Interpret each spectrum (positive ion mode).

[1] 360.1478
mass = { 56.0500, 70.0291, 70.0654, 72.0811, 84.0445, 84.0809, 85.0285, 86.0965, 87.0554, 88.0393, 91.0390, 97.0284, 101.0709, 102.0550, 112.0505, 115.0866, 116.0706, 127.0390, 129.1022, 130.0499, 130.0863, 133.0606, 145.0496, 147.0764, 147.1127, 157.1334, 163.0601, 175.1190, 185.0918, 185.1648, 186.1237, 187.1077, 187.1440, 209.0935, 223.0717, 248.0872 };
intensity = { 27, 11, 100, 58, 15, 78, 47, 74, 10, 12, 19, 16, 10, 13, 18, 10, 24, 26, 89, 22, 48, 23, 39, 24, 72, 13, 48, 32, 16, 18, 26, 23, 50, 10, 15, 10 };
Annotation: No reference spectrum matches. No formula scored well. Small ions: 157.1334 C8H17N2O+, 147.1127 C6H15N2O2+, 147.0764 C5H11N2O3+, 130.0863 C6H12NO2+, 130.0499 C5H8NO3+, 129.1022 C6H13N2O+, 127.0390 C6H7O3+, 116.0706 C5H10NO2+, 115.0866 C5H11N2O+, 112.0505 C4H6N3O+, 102.0550 C4H8NO2+, 101.0709 C4H9N2O+, 97.0284 C5H5O2+, 91.0390 C3H7O3+, 88.0393 C3H6NO2+, 87.0554 C3H7N2O+, 86.0965 C5H12N+, 85.0285 C4H5O2+, 84.0809 C5H10N+, 84.0445 C4H6NO+, 72.0811 C4H10N+, 70.0654 C4H8N+, 70.0291 C3H4NO+, 56.0500 C3H6N+. Often a marker: 86.0965 (leucine or isoleucine immonium), 84.0809 (lysine or pipecolate immonium), 84.0445 (glutamate or glutamine fragment); isomers are possible. Elutes at 0.4 min.

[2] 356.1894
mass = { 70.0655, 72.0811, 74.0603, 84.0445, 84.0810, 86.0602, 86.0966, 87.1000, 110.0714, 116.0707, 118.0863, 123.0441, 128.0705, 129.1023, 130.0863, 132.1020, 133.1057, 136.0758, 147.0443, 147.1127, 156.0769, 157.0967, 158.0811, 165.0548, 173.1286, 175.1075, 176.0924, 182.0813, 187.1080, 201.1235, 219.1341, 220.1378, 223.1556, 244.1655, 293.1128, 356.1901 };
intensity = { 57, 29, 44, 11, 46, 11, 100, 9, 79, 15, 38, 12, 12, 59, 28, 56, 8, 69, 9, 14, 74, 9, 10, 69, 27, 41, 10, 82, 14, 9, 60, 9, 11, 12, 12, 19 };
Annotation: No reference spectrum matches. No formula scored well. Small ions: 173.1286 C8H17N2O2+, 158.0811 C7H12NO3+, 156.0769 C6H10N3O2+, 147.1127 C6H15N2O2+, 136.0758 C8H10NO+, 132.1020 C6H14NO2+, 130.0863 C6H12NO2+, 129.1023 C6H13N2O+, 128.0705 C6H10NO2+, 123.0441 C7H7O2+, 118.0863 C5H12NO2+, 116.0707 C5H10NO2+, 110.0714 C5H8N3+, 86.0966 C5H12N+, 86.0602 C4H8NO+, 84.0810 C5H10N+, 84.0445 C4H6NO+, 74.0603 C3H8NO+, 72.0811 C4H10N+, 70.0655 C4H8N+. Often a marker: 136.0758 (tyrosine immonium), 110.0714 (histidine immonium), 86.0966 (leucine or isoleucine immonium); isomers are possible. Elutes at 0.4 min.

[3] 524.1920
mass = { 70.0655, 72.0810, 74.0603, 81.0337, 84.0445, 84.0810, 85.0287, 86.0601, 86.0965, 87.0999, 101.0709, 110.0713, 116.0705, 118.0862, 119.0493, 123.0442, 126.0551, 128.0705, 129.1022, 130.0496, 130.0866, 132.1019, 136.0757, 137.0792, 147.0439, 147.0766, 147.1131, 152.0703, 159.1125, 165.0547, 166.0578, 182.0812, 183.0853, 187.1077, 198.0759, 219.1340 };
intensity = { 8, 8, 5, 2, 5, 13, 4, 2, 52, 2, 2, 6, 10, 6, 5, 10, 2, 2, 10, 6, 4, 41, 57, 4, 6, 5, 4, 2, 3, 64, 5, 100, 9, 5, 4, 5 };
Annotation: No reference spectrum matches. No formula scored well. Small ions: 136.0757 C8H10NO+, 132.1019 C6H14NO2+, 130.0496 C5H8NO3+, 129.1022 C6H13N2O+, 123.0442 C7H7O2+, 118.0862 C5H12NO2+, 116.0705 C5H10NO2+, 110.0713 C5H8N3+, 86.0965 C5H12N+, 84.0810 C5H10N+, 74.0603 C3H8NO+, 72.0810 C4H10N+, 70.0655 C4H8N+. Often a marker: 136.0757 (tyrosine immonium), 86.0965 (leucine or isoleucine immonium); isomers are possible. Elutes at 0.4 min.

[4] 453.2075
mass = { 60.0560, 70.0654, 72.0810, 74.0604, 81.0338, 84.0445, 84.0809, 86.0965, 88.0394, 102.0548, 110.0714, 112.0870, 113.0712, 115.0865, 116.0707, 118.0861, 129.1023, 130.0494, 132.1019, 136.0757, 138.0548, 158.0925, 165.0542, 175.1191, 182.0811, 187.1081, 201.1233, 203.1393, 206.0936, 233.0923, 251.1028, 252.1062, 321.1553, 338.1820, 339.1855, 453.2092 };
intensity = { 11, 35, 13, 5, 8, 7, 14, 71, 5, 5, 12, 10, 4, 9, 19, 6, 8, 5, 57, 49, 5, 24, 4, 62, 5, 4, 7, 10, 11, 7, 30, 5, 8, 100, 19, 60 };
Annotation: [M+H]+ of C19H28N6O7; a weak lead is Asp-Tyr-Arg, NC(N)=NCCCC(NC(=O)C(Cc1ccc(O)cc1)NC(=O)C(N)CC(=O)O)C(=O)O or something close to it. Likely class: Polypeptides. (p = 0.52). Elutes at 0.4 min.
Chance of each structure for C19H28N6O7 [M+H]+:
- Asp-Tyr-Arg, NC(N)=NCCCC(NC(=O)C(Cc1ccc(O)cc1)NC(=O)C(N)CC(=O)O)C(=O)O, p=0.06
- Asp-Arg-Tyr, NC(N)=NCCCC(NC(=O)C(N)CC(=O)O)C(=O)NC(Cc1ccc(O)cc1)C(=O)O, p=0.04
- none of these, p=0.90
Annotated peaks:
- 453.2092 C19H29N6O7+ precursor
- 338.1820 C15H24N5O4+
- 321.1553 C15H21N4O4+
- 251.1028 C12H15N2O4+
- 233.0923 C12H13N2O3+
- 206.0936 C12H14O3+•
- 203.1393 C9H19N2O3+
- 201.1233 C9H17N2O3+
- 187.1081 C8H15N2O3+
- 182.0811 C9H12NO3+
- 175.1191 C6H15N4O2+
- 165.0542 C9H9O3+
- 158.0925 C6H12N3O2+
- 138.0548 C7H8NO2+
- 136.0757 C8H10NO+
- 132.1019 C6H14NO2+
- 130.0494 C5H8NO3+
- 129.1023 C6H13N2O+
- 118.0861 C5H12NO2+
- 116.0707 C5H10NO2+
- 115.0865 C5H11N2O+
- 113.0712 C5H9N2O+
- 112.0870 C5H10N3+
- 110.0714 C5H8N3+
- 102.0548 C4H8NO2+
- 88.0394 C3H6NO2+
- 86.0965 C5H12N+
- 84.0809 C5H10N+
- 84.0445 C4H6NO+
- 81.0338 C5H5O+
- 74.0604 C3H8NO+
- 72.0810 C4H10N+
- 70.0654 C4H8N+

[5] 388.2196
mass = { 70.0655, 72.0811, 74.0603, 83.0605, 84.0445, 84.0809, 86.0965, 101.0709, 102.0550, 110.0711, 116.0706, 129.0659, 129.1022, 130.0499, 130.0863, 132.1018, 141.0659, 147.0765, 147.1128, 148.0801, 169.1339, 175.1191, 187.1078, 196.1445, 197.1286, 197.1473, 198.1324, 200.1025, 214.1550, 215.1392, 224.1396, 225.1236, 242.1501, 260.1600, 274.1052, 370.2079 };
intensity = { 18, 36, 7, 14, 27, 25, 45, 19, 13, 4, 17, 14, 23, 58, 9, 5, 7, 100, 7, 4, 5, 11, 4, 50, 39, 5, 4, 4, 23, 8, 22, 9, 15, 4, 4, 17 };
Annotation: [M+H]+ of C16H29N5O6; a weak lead is Gln-Leu-Gln, CC(C)CC(NC(=O)C(N)CCC(N)=O)C(=O)NC(CCC(N)=O)C(=O)O or something close to it. Likely class: Polypeptides. (p = 0.51). Elutes at 0.4 min.
Chance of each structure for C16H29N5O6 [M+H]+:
- Gln-Leu-Gln, CC(C)CC(NC(=O)C(N)CCC(N)=O)C(=O)NC(CCC(N)=O)C(=O)O, p=0.15
- none of these, p=0.85
Annotated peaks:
- 370.2079 C16H28N5O5+ (loss of H2O)
- 260.1600 C11H22N3O4+
- 242.1501 C11H20N3O3+
- 225.1236 C11H17N2O3+
- 224.1396 C11H18N3O2+
- 215.1392 C10H19N2O3+
- 214.1550 C10H20N3O2+
- 197.1286 C10H17N2O2+
- 196.1445 C10H18N3O+
- 187.1078 C8H15N2O3+
- 175.1191 C6H15N4O2+
- 169.1339 C9H17N2O+
- 147.1128 C6H15N2O2+
- 147.0765 C5H11N2O3+
- 141.0659 C6H9N2O2+
- 132.1018 C6H14NO2+
- 130.0863 C6H12NO2+
- 130.0499 C5H8NO3+
- 129.1022 C6H13N2O+
- 129.0659 C5H9N2O2+
- 116.0706 C5H10NO2+
- 102.0550 C4H8NO2+
- 101.0709 C4H9N2O+
- 86.0965 C5H12N+
- 84.0809 C5H10N+
- 84.0445 C4H6NO+
- 83.0605 C4H7N2+
- 74.0603 C3H8NO+
- 72.0811 C4H10N+
- 70.0655 C4H8N+

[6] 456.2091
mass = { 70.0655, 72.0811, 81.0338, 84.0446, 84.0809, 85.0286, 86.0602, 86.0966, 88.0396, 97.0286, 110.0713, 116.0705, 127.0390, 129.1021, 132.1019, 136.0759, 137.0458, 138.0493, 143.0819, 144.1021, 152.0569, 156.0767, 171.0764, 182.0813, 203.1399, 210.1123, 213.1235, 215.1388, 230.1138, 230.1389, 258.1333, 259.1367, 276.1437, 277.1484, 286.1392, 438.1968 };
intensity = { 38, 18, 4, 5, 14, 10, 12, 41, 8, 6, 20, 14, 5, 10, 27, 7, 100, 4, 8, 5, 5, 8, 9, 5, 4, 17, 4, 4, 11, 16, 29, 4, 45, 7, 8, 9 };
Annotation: Likely formula C18H33NO12 ([M+H]+, ion C18H34NO12+). (p = 0.94). Elutes at 0.4 min.
Chance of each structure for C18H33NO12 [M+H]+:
- CC(C)CC(NCC1(O)OC(CO)C(OC2OC(CO)C(O)C(O)C2O)C1O)C(=O)O, p=0.10
- CC(C)CC(NCC1(O)OCC(O)C(OC2OC(CO)C(O)C(O)C2O)C1O)C(=O)O, p=0.08
- none of these, p=0.82
Annotated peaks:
- 438.1968 C18H32NO11+ (loss of H2O)
- 276.1437 C12H22NO6+
- 258.1333 C12H20NO5+
- 230.1389 C11H20NO4+
- 210.1123 C11H16NO3+
- 182.0813 C9H12NO3+
- 144.1021 C7H14NO2+
- 136.0759 C8H10NO+
- 132.1019 C6H14NO2+
- 127.0390 C6H7O3+
- 116.0705 C5H10NO2+
- 97.0286 C5H5O2+
- 88.0396 C3H6NO2+
- 86.0966 C5H12N+
- 86.0602 C4H8NO+
- 85.0286 C4H5O2+
- 84.0809 C5H10N+
- 84.0446 C4H6NO+
- 81.0338 C5H5O+
- 72.0811 C4H10N+
- 70.0655 C4H8N+

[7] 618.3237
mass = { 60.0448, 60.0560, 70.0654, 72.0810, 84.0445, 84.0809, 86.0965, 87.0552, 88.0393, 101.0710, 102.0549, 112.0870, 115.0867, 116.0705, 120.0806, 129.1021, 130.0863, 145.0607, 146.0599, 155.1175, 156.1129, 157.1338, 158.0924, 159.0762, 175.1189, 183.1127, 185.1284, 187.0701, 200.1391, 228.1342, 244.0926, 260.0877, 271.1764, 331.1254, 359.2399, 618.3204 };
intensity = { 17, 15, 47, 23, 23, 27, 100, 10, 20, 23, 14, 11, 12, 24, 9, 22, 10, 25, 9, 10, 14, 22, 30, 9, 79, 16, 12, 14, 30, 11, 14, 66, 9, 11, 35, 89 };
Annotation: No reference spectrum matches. No formula scored well. Small ions: 159.0762 C6H11N2O3+, 158.0924 C6H12N3O2+, 157.1338 C8H17N2O+, 156.1129 C7H14N3O+, 145.0607 C5H9N2O3+, 130.0863 C6H12NO2+, 129.1021 C6H13N2O+, 120.0806 C8H10N+, 116.0705 C5H10NO2+, 115.0867 C5H11N2O+, 112.0870 C5H10N3+, 102.0549 C4H8NO2+, 101.0710 C4H9N2O+, 88.0393 C3H6NO2+, 87.0552 C3H7N2O+, 86.0965 C5H12N+, 84.0809 C5H10N+, 84.0445 C4H6NO+, 72.0810 C4H10N+, 70.0654 C4H8N+, 60.0448 C2H6NO+. Often a marker: 86.0965 (leucine or isoleucine immonium), 84.0809 (lysine or pipecolate immonium), 84.0445 (glutamate or glutamine fragment); isomers are possible. Elutes at 0.5 min.

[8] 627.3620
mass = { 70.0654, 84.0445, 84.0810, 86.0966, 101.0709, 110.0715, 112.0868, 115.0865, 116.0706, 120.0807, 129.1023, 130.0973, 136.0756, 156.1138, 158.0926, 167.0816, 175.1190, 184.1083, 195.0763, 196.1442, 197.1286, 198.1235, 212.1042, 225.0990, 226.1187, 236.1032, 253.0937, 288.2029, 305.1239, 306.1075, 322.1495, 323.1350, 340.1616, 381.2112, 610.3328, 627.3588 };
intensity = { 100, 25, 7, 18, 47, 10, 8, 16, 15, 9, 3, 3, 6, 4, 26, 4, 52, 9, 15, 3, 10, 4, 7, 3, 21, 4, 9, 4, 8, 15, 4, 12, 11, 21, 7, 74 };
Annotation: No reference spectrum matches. Ranked ion formulas (unconfirmed): C30H51N4O10+ (score 0.08, explains 100%). Small ions: 158.0926 C6H12N3O2+, 136.0756 C8H10NO+, 120.0807 C8H10N+, 116.0706 C5H10NO2+, 115.0865 C5H11N2O+, 112.0868 C5H10N3+, 101.0709 C4H9N2O+, 86.0966 C5H12N+, 84.0810 C5H10N+, 84.0445 C4H6NO+, 70.0654 C4H8N+. Often a marker: 86.0966 (leucine or isoleucine immonium), 84.0445 (glutamate or glutamine fragment), 70.0654 (proline immonium); isomers are possible. Elutes at 0.6 min.

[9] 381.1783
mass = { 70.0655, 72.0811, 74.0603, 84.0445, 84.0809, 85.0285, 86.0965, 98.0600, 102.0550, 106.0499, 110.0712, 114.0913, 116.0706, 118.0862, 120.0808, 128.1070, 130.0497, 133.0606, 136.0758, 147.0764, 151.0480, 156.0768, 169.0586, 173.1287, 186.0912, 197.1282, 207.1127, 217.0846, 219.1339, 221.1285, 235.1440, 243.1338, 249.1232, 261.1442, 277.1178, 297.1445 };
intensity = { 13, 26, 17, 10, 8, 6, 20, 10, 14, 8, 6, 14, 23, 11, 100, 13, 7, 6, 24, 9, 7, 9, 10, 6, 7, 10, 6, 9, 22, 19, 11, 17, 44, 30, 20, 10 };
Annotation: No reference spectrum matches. No formula scored well. Small ions: 173.1287 C8H17N2O2+, 156.0768 C6H10N3O2+, 147.0764 C5H11N2O3+, 136.0758 C8H10NO+, 130.0497 C5H8NO3+, 128.1070 C7H14NO+, 120.0808 C8H10N+, 118.0862 C5H12NO2+, 116.0706 C5H10NO2+, 114.0913 C6H12NO+, 110.0712 C5H8N3+, 106.0499 C3H8NO3+, 102.0550 C4H8NO2+, 98.0600 C5H8NO+, 86.0965 C5H12N+, 85.0285 C4H5O2+, 84.0809 C5H10N+, 84.0445 C4H6NO+, 74.0603 C3H8NO+, 72.0811 C4H10N+, 70.0655 C4H8N+. Often a marker: 136.0758 (tyrosine immonium), 120.0808 (phenylalanine immonium), 86.0965 (leucine or isoleucine immonium); isomers are possible. Elutes at 0.6 min.

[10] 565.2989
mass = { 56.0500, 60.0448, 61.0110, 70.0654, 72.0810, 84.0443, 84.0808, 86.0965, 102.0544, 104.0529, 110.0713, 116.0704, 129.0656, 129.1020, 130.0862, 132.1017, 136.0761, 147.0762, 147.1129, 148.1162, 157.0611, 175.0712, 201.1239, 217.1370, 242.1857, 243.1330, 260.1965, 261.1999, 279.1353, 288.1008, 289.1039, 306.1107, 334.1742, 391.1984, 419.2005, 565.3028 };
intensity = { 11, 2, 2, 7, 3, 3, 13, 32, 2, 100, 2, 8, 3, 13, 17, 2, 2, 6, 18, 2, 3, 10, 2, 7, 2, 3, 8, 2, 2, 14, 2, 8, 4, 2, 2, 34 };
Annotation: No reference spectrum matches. No formula scored well. Small ions: 147.1129 C6H15N2O2+, 147.0762 C5H11N2O3+, 130.0862 C6H12NO2+, 129.1020 C6H13N2O+, 116.0704 C5H10NO2+, 86.0965 C5H12N+, 84.0808 C5H10N+, 70.0654 C4H8N+, 56.0500 C3H6N+. Often a marker: 86.0965 (leucine or isoleucine immonium); isomers are possible. Elutes at 0.7 min.

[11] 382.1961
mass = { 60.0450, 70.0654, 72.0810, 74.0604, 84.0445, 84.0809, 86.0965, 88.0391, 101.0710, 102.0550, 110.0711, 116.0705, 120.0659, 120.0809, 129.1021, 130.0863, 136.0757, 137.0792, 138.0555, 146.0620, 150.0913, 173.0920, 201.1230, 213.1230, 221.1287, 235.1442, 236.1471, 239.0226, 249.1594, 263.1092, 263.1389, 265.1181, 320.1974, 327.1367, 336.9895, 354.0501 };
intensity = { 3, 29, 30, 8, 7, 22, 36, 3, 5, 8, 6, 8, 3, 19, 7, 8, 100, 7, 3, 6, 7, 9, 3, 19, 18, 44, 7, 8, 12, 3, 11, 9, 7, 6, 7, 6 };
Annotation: Best ion formula, uncertain: C16H29N3NaO6+. This ion alone may not settle the call. (p = 0.71). Elutes at 0.7 min.
Annotated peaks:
- 265.1181 C13H17N2O4+
- 263.1389 C14H19N2O3+
- 249.1594 C14H21N2O2+
- 235.1442 C13H19N2O2+
- 221.1287 C12H17N2O2+
- 213.1230 C10H17N2O3+
- 173.0920 C7H13N2O3+
- 150.0913 C9H12NO+
- 136.0757 C8H10NO+
- 130.0863 C6H12NO2+
- 129.1021 C6H13N2O+
- 120.0809 C8H10N+
- 116.0705 C5H10NO2+
- 110.0711 C5H8N3+
- 102.0550 C4H8NO2+
- 101.0710 C4H9N2O+
- 86.0965 C5H12N+
- 84.0809 C5H10N+
- 84.0445 C4H6NO+
- 74.0604 C3H8NO+
- 72.0810 C4H10N+
- 70.0654 C4H8N+

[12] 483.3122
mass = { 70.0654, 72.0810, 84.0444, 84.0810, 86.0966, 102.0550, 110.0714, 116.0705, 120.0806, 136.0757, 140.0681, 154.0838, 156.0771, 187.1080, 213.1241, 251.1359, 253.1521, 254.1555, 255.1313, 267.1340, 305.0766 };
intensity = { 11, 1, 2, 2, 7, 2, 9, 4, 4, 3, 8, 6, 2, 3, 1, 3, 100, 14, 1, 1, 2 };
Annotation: Best ion formula, uncertain: C22H44N4NaO6+. Likely class: Carboxylic acids and derivatives. (p = 0.88). Elutes at 0.7 min.
Annotated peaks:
- 253.1521 C11H22N2NaO3+
- 154.0838 C6H13NNaO2+
- 140.0681 C5H11NNaO2+
- 110.0714 C5H8N3+
- 86.0966 C5H12N+
- 70.0654 C4H8N+

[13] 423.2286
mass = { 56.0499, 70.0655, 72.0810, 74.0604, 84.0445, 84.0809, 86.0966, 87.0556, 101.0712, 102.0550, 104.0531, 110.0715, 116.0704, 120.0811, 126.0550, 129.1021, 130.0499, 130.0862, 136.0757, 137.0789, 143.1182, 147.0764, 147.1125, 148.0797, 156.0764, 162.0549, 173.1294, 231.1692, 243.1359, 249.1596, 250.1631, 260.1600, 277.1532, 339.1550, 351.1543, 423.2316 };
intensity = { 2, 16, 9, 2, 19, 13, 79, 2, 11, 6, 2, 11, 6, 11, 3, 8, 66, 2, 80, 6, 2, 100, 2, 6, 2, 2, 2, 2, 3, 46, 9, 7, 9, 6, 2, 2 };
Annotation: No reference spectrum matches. No formula scored well. Small ions: 147.0764 C5H11N2O3+, 136.0757 C8H10NO+, 130.0499 C5H8NO3+, 129.1021 C6H13N2O+, 120.0811 C8H10N+, 116.0704 C5H10NO2+, 102.0550 C4H8NO2+, 101.0712 C4H9N2O+, 86.0966 C5H12N+, 84.0809 C5H10N+, 84.0445 C4H6NO+, 72.0810 C4H10N+, 70.0655 C4H8N+. Often a marker: 136.0757 (tyrosine immonium), 86.0966 (leucine or isoleucine immonium), 84.0445 (glutamate or glutamine fragment); isomers are possible. Elutes at 0.8 min.

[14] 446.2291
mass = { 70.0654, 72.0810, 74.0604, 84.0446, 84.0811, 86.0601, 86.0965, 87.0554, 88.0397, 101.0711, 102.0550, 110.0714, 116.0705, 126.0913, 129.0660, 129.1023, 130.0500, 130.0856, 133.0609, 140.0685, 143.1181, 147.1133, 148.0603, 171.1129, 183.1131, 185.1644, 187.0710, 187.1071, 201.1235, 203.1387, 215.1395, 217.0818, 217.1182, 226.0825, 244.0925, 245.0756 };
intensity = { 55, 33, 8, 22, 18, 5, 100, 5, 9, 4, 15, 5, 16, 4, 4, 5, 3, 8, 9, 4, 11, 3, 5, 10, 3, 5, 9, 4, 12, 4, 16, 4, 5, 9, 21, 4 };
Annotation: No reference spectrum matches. Ranked ion formulas (unconfirmed): C23H32N3O6+ (score 0.24, explains 100%). Small ions: 171.1129 C8H15N2O2+, 143.1181 C7H15N2O+, 116.0705 C5H10NO2+, 102.0550 C4H8NO2+, 88.0397 C3H6NO2+, 86.0965 C5H12N+, 86.0601 C4H8NO+, 84.0811 C5H10N+, 84.0446 C4H6NO+, 74.0604 C3H8NO+, 72.0810 C4H10N+, 70.0654 C4H8N+. Often a marker: 86.0965 (leucine or isoleucine immonium), 84.0811 (lysine or pipecolate immonium), 84.0446 (glutamate or glutamine fragment); isomers are possible. Elutes at 0.8 min.

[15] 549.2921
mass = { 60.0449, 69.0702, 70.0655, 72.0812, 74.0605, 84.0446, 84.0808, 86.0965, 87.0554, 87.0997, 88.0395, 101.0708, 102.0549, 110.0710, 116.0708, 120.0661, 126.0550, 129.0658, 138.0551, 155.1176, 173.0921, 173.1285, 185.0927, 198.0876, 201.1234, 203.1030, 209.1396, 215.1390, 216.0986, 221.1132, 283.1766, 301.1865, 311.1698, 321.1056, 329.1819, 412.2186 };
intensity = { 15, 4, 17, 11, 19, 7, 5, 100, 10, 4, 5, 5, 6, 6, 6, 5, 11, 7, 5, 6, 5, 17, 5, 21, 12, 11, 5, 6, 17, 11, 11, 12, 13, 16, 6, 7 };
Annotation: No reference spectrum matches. Ranked ion formulas (unconfirmed): C27H41N4O8+ (score 0.10, explains 100%). Small ions: 173.1285 C8H17N2O2+, 173.0921 C7H13N2O3+, 138.0551 C7H8NO2+, 129.0658 C5H9N2O2+, 126.0550 C6H8NO2+, 116.0708 C5H10NO2+, 110.0710 C5H8N3+, 102.0549 C4H8NO2+, 88.0395 C3H6NO2+, 87.0554 C3H7N2O+, 86.0965 C5H12N+, 84.0446 C4H6NO+, 74.0605 C3H8NO+, 72.0812 C4H10N+, 70.0655 C4H8N+, 60.0449 C2H6NO+. Often a marker: 86.0965 (leucine or isoleucine immonium), 70.0655 (proline immonium); isomers are possible. Elutes at 0.8 min.

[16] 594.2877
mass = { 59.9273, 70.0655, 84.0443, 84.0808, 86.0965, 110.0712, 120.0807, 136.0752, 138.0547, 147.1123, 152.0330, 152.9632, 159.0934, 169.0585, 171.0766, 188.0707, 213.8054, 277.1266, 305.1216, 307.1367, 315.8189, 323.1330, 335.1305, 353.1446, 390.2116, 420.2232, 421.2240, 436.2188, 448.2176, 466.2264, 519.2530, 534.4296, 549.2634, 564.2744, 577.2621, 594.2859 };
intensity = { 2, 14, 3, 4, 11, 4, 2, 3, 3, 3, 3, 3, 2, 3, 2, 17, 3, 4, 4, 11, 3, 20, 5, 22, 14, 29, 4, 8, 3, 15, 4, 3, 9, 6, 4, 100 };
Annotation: Likely formula C24H41N7O9 ([M+Na]+, ion C24H41N7NaO9+). This ion alone may not settle the call. (p = 0.76). Elutes at 0.9 min.
Annotated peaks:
- 594.2859 C24H41N7NaO9+ precursor
- 564.2744 C23H39N7NaO8+ (loss of CH2O)
- 549.2634 C23H38N6NaO8+ (loss of CH3NO)
- 519.2530 C22H36N6NaO7+ (loss of C2H5NO2)
- 188.0707 C11H10NO2+
- 171.0766 C7H11N2O3+
- 169.0585 C5H10N2NaO3+
- 147.1123 C6H15N2O2+
- 138.0547 C7H8NO2+
- 136.0752 C8H10NO+
- 120.0807 C8H10N+
- 110.0712 C5H8N3+
- 86.0965 C5H12N+
- 84.0808 C5H10N+
- 84.0443 C4H6NO+
- 70.0655 C4H8N+

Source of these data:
Source: Mus musculus
Instrument: Q Exactive
Study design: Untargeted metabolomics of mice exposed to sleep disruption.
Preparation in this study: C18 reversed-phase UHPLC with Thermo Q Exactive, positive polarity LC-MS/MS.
Treatment: sleep disruption (group not specified)
Method: C18 reversed-phase UHPLC, positive mode, Q Exactive
Strain: C57BL/6N
Data set: ONR MouseStudy
Tags: Sleep disruption
